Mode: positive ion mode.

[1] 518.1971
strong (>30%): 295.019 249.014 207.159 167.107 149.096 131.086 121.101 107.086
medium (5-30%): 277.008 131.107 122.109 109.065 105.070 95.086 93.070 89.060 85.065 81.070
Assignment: Small ions: 167.107 C10H15O2+, 149.096 C10H13O+, 131.107 C7H15O2+, 131.086 C10H11+, 121.101 C9H13+, 109.065 C7H9O+, 107.086 C8H11+, 105.070 C8H9+. Candidate ion formulas, none certain: C21H32N3O12+ (88% of fragment height). Retention 10.1 min.

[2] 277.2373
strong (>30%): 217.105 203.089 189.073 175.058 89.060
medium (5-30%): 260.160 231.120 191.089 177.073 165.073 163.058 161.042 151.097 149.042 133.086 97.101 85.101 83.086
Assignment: Peaks explained: 151.097 C6H15O4+, 97.101 C7H13+, 85.101 C6H13+, 83.086 C6H11+. C15H33O4+; most likely C15H32O4 as [M+H]+. No structure assigned. Retention 10.1 min.

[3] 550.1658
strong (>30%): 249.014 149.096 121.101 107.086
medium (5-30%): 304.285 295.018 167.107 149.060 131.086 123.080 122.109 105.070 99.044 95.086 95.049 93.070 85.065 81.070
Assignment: Small ions: 167.107 C10H15O2+, 149.096 C10H13O+, 131.086 C10H11+, 121.101 C9H13+, 107.086 C8H11+, 105.070 C8H9+, 95.049 C6H7O+, 93.070 C7H9+. Retention 10.1 min.

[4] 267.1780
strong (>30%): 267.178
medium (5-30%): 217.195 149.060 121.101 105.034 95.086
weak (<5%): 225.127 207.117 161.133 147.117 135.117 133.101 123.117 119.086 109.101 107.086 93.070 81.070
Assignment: Ion formula probably C16H27OS+. This scan alone may not settle the call. Retention 10.1 min.

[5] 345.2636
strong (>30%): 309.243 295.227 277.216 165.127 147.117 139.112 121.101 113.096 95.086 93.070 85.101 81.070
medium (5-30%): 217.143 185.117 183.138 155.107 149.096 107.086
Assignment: Mass differences fit 2 H2O to 309.243. Main product ions: 277.216 C18H29O2+, 113.096 C7H13O+, 95.086 C7H11+. A weak lead: FA 18:1;O3 methyl ester, C19H36O5, [M+H]+. Retention 10.1 min.

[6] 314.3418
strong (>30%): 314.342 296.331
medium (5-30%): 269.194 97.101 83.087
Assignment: Mass differences fit H2O to 296.331. A weak lead: SPB 20:0;O, C20H43NO, [M+H]+. Retention 10.2 min.

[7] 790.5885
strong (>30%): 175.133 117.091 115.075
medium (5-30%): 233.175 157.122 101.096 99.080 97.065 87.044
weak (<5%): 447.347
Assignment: Assigned ions: 175.133 C9H19O3+, 117.091 C6H13O2+, 115.075 C6H11O2+. [M+NH4]+ of C39H80O14, probably CC(O)COC(C)COC(C)COC(C)COC(C)COC(C)COC(C)COC(C)COC(C)COC(C)COC(C)COC(C)COC(C)CO. Retention 10.2 min.
Possible structures for C39H80O14 [M+NH4]+ (probability): CC(O)COC(C)COC(C)COC(C)COC(C)COC(C)COC(C)COC(C)COC(C)COC(C)COC(C)COC(C)COC(C)CO 76% | not listed 24%

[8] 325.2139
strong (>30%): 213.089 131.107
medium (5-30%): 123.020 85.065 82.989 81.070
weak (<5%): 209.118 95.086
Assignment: Fragments: 213.089 C7H18O5P+, 131.107 C7H15O2+. Ion formula probably C15H34O5P+. Retention 10.2 min.

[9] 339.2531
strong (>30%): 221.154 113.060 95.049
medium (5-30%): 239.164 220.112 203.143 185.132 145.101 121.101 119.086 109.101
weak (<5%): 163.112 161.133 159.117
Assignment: C20H35O4+; most likely C20H34O4 as [M+H]+. No structure assigned. Retention 10.2 min.

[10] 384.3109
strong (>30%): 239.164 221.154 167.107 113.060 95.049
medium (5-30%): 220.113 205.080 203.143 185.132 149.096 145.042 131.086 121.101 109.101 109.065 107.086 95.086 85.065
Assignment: Ion formula probably C22H42NO4+. This ion alone may not settle the call. Retention 10.2 min.

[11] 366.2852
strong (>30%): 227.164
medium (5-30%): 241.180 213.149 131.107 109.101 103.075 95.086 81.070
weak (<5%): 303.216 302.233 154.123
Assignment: Ion formula probably C18H40NO6+. This scan alone may not settle the call. Some main peaks are unassigned, so the spectrum may be mixed. Retention 10.2 min.

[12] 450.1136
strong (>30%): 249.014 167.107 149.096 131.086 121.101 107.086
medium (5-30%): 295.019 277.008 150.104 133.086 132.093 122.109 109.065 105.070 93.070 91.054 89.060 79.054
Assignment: Small ions: 167.107 C10H15O2+, 149.096 C10H13O+, 131.086 C10H11+, 121.101 C9H13+, 109.065 C7H9O+, 107.086 C8H11+, 105.070 C8H9+, 89.060 C4H9O2+. Often a marker: 89.060 (polyethylene glycol unit); isomers are possible. Candidate ion formulas, none certain: C28H17FNO4+ (98% of fragment height). Retention 10.3 min.

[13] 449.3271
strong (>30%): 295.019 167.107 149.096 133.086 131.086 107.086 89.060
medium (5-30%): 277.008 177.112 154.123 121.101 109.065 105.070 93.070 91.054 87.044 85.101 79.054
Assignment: Small ions: 167.107 C10H15O2+, 149.096 C10H13O+, 133.086 C6H13O3+, 131.086 C10H11+, 121.101 C9H13+, 109.065 C7H9O+, 107.086 C8H11+, 89.060 C4H9O2+. Often a marker: 133.086 (polyethylene glycol unit), 89.060 (polyethylene glycol unit); isomers are possible. Retention 10.3 min.

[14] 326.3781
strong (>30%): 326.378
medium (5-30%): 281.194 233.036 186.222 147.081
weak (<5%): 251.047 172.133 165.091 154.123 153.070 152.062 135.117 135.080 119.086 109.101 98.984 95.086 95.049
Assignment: Ion formula probably C22H48N+. Retention 10.3 min.

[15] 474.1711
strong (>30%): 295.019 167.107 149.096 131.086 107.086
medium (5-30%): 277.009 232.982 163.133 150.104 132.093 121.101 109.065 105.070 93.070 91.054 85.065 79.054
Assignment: Small ions: 167.107 C10H15O2+, 149.096 C10H13O+, 131.086 C10H11+, 121.101 C9H13+, 109.065 C7H9O+, 107.086 C8H11+, 105.070 C8H9+, 79.054 C6H7+. Retention 10.3 min.

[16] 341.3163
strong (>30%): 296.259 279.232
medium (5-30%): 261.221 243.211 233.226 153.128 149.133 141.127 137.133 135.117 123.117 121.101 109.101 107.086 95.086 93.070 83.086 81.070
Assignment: Mass differences fit C2H7N to 296.259. Ion formula probably C20H41N2O2+. This ion alone may not settle the call. Retention 10.4 min.

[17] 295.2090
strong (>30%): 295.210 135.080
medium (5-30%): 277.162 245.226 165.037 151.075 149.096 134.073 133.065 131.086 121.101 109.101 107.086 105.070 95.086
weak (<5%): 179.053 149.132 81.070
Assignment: Ion formula probably C17H28NO3+. What was isolated is the M+1 isotope of that ion. Retention 10.4 min.

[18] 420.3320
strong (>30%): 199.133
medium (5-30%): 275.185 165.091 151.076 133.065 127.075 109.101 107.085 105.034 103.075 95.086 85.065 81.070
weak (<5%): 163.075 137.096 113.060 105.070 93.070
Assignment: C22H46NO6+; most likely C22H42O6 as [M+NH4]+. No structure assigned. This scan alone may not settle the call. Retention 10.4 min.

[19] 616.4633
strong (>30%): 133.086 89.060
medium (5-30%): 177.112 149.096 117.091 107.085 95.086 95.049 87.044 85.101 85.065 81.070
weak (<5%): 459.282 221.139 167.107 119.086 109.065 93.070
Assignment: [M+NH4]+ of C30H62O11; a weak lead is CCCCCCCCCCOCCOCCOCCOCCOCCOCCOCCOCCOCCOCCO or something close to it. Retention 10.4 min.
Possible structures for C30H62O11 [M+NH4]+ (probability): CCCCCCCCCCOCCOCCOCCOCCOCCOCCOCCOCCOCCOCCO 35% | not listed 65%

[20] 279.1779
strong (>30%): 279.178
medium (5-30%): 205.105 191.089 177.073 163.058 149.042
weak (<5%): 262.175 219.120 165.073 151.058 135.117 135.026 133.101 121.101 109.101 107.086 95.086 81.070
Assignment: Fragments: 219.120 C14H19S+, 205.105 C13H17S+, 191.089 C12H15S+, 177.073 C11H13S+, 163.058 C10H11S+, 149.042 C9H9S+. Ion formula probably C17H27OS+. Retention 10.4 min.

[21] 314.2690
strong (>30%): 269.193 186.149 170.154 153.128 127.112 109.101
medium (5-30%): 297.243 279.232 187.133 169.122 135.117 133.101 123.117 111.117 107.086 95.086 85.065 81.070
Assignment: Mass differences fit NH3 to 297.243, H2O + NH3 to 279.232. Assigned ions: 170.154 C10H20NO+, 127.112 C8H15O+. The ion is C18H36NO3+. Retention 10.4 min.

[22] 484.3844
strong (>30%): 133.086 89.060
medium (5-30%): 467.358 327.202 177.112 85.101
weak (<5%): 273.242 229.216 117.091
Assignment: Mass differences fit NH3 to 467.358. Assigned ions: 133.086 C6H13O3+, 89.060 C4H9O2+. [M+NH4]+ of C24H50O8; a weak lead is CCCCCCCCCCOCCOCCOCCOCCOCCOCCOCCO or something close to it. Likely class: Organooxygen compounds. Retention 10.4 min.
Possible structures for C24H50O8 [M+NH4]+ (probability): CCCCCCCCCCOCCOCCOCCOCCOCCOCCOCCO 65% | not listed 35%

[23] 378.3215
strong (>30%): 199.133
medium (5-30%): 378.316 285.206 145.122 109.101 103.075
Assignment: C20H44NO5+; most likely C20H40O5 as [M+NH4]+. No structure assigned. This scan alone may not settle the call. Retention 10.4 min.
Possible structures (probability): 1,6,11,16,21-pentaoxacyclopentacosane, C1CCOCCCCOCCCCOCCCCOCCCCOC1 as [M+NH4]+ 48% | 4-[4-[4-[4-(4-aminobutoxy)butoxy]butoxy]butoxy]butan-1-ol, NCCCCOCCCCOCCCCOCCCCOCCCCO as [M+H]+ 4% | not listed 48%

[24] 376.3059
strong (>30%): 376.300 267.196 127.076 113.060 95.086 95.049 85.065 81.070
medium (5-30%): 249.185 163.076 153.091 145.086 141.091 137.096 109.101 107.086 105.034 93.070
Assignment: Small ions: 153.091 C9H13O2+, 127.076 C7H11O2+, 113.060 C6H9O2+, 109.101 C8H13+, 95.086 C7H11+, 95.049 C6H7O+, 85.065 C5H9O+, 81.070 C6H9+. Candidate ion formulas, none certain: C20H42NO5+ (79% of fragment height). Retention 10.4 min.

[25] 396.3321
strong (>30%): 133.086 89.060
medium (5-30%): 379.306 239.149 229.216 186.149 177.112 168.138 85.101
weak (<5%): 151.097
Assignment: Mass differences fit NH3 to 379.306. [M+NH4]+ of C20H42O6; a weak lead is 2-[2-[2-[2-(2-decoxyethoxy)ethoxy]ethoxy]ethoxy]ethanol, CCCCCCCCCCOCCOCCOCCOCCOCCO or something close to it. Retention 10.4 min.
Possible structures for C20H42O6 [M+NH4]+ (probability): 2-[2-[2-[2-(2-decoxyethoxy)ethoxy]ethoxy]ethoxy]ethanol, CCCCCCCCCCOCCOCCOCCOCCOCCO 51% | CCCCC(C)CCCCOCCOCCOCCOCCOCCO 6% | CCCCCCC(C)CCOCCOCCOCCOCCOCCO 5% | CC(C)CCCCCCCOCCOCCOCCOCCOCCO 4% | CCCCCC(C)CCCOCCOCCOCCOCCOCCO 4% | not listed 30%

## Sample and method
Source given for the study: environmental samples
Mass spectrometer: Q Exactive
Study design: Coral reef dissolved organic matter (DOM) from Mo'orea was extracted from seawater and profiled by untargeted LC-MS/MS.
Material: seawater DOM (PPL extract)
Method: Q Exactive LC-MS/MS, PPL extract
Setting: coral reef, Mo'orea
Study: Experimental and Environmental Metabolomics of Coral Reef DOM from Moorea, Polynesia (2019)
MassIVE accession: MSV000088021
